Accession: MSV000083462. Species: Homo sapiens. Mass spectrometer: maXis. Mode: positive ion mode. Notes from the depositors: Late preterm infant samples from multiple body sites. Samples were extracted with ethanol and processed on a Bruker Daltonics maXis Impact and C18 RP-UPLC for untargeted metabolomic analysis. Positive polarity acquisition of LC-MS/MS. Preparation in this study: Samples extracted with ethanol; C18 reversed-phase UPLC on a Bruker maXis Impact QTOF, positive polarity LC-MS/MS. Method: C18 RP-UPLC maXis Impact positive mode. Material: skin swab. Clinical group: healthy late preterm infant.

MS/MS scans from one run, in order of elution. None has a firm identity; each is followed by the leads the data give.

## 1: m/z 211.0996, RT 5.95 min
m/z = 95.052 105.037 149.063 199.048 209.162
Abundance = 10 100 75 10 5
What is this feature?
Ranked ion formulas (unconfirmed): C8H19O4S+ 0.14. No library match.

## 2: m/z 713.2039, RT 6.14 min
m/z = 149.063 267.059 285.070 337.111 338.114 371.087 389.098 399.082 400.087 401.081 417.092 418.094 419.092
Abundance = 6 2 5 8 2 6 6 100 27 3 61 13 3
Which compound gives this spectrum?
Ranked ion formulas (unconfirmed): C30H37N2O18+ 0.17. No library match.

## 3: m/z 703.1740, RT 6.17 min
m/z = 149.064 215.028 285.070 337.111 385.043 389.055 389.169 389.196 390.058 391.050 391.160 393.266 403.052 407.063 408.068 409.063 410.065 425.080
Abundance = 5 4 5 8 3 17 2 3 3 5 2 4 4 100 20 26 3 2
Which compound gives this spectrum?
Formula: undetermined. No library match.

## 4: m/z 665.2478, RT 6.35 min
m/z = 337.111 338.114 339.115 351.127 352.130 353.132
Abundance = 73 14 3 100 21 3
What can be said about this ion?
Ranked ion formulas (unconfirmed): C32H41O15+ 0.22. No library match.

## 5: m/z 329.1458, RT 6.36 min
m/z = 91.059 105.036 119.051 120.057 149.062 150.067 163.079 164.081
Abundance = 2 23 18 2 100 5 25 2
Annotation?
Ranked ion formulas (unconfirmed): C17H21N4OS+ 0.09. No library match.

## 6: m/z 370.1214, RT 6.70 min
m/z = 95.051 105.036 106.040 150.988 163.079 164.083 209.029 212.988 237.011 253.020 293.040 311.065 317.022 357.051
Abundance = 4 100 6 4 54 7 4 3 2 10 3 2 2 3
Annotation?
Ranked ion formulas (unconfirmed): C16H21FN3O4S+ 0.68; C19H20N3O3S+ 0.32. Top candidate: [M+H]+ of C16H20FN3O4S. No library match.

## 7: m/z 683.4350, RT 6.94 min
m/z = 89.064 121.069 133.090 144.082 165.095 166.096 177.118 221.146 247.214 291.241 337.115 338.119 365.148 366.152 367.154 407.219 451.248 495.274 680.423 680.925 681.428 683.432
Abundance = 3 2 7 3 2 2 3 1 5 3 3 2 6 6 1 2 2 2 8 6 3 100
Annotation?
Tentative composition C35H64NaO11+. A better scan would help confirm this.

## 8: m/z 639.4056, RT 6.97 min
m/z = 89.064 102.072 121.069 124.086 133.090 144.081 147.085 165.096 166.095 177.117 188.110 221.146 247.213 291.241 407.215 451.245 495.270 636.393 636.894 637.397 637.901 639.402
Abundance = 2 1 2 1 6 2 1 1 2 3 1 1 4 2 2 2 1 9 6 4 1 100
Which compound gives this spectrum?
Tentative composition C33H60NaO10+. A better scan would help confirm this.

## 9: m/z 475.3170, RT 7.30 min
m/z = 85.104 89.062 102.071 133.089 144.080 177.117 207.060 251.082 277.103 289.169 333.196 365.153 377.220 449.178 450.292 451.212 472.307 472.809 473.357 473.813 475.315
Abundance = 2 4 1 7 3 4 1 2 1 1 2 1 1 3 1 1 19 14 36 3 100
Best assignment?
Tentative composition C27H43N2O5+. This spectrum alone may not be enough to confirm it.

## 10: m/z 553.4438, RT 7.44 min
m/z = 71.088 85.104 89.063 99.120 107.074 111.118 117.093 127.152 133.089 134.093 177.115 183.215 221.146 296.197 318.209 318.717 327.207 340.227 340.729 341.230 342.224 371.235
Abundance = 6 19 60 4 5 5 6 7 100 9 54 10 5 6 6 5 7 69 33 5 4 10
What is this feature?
Tentative composition C28H61N2O8+. Another ion of the same compound would help confirm this. Some main peaks are unassigned, so the spectrum may be mixed.

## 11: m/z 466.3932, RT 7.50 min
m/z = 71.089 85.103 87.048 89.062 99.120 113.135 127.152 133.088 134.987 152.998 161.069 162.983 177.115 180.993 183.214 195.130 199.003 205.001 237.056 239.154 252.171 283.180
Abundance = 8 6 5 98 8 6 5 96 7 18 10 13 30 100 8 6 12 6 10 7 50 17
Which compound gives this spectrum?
Low-mass fragments fit 113.135 C8H17+, 85.103 C6H13+. Formula: undetermined. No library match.

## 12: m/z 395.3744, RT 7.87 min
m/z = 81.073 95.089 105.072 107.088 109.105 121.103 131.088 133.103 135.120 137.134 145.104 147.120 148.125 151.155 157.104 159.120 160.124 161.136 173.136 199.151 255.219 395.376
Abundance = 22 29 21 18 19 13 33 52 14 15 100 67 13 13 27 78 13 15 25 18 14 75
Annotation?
Low-mass fragments fit 137.134 C10H17+, 121.103 C9H13+. Formula: undetermined. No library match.

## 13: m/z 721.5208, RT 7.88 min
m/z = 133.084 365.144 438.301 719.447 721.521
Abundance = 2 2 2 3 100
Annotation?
Ion formula C40H74NaO9+; adduct and structure open. Another ion of the same compound would help confirm this.

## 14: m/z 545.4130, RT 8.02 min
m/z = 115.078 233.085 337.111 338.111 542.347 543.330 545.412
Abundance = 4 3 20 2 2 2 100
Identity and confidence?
Tentative composition C32H58NaO5+. Another ion of the same compound would help confirm this.

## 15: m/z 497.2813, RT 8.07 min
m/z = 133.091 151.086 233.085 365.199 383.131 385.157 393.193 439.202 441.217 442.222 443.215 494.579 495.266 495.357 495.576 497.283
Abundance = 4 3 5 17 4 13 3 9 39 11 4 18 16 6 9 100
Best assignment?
Tentatively bis(2,4-ditert-butylphenyl) hydrogen phosphate, CC(C)(C)c1ccc(OP(=O)(O)Oc2ccc(C(C)(C)C)cc2C(C)(C)C)c(C(C)(C)C)c1 (C28H43O4P, [M+Na]+). Class: Organic phosphoric acids and derivatives. Another ion of the same compound would help confirm this. Confidence 0.53.
Peak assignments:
- 497.283 C28H43NaO4P+ (precursor)
- 441.217 C24H35NaO4P+ (loss of C4H8)
- 439.202 C24H33NaO4P+ (loss of C4H10)
- 385.157 C20H27NaO4P+ (loss of C8H16)

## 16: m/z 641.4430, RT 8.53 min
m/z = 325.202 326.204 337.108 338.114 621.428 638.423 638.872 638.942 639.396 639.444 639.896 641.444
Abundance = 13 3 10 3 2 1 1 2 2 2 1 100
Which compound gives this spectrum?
Ranked ion formulas (unconfirmed): C39H61O7+ 0.16. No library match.

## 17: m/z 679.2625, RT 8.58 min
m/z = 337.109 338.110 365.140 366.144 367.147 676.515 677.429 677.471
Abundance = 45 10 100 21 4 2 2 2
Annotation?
Ranked ion formulas (unconfirmed): C33H43O15+ 0.32. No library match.

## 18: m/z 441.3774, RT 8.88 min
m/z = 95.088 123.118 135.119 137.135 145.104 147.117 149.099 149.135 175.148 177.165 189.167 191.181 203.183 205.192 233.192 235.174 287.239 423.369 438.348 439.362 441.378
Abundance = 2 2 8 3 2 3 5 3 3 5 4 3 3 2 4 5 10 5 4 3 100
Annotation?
Tentative composition C30H49O2+. A better scan would help confirm this.

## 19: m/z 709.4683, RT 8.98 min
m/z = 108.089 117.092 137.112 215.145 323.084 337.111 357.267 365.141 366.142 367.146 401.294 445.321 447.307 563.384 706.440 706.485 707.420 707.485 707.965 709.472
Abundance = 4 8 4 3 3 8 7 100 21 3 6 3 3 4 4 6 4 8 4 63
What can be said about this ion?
Ranked ion formulas (unconfirmed): C43H65O8+ 0.09. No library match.

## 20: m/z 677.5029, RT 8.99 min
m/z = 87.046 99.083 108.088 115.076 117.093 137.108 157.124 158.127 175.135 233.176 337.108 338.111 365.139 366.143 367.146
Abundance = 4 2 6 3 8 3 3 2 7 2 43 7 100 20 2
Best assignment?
Tentative composition C37H70N2NaO7+. A better scan would help confirm this.

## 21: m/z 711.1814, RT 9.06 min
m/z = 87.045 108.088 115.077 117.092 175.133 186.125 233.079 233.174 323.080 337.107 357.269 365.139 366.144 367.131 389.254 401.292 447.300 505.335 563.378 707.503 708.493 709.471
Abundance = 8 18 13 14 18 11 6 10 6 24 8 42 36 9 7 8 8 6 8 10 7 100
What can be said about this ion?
Low-mass fragments fit 115.077 C6H11O2+, 87.045 C4H7O2+. Formula: undetermined. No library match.

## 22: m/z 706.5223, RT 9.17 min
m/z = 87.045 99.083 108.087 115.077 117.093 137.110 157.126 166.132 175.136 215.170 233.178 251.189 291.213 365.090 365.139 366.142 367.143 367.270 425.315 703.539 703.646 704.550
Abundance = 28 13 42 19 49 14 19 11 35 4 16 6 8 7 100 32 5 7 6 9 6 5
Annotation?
Tentative composition C41H73NO6P+. Another ion of the same compound would help confirm this.
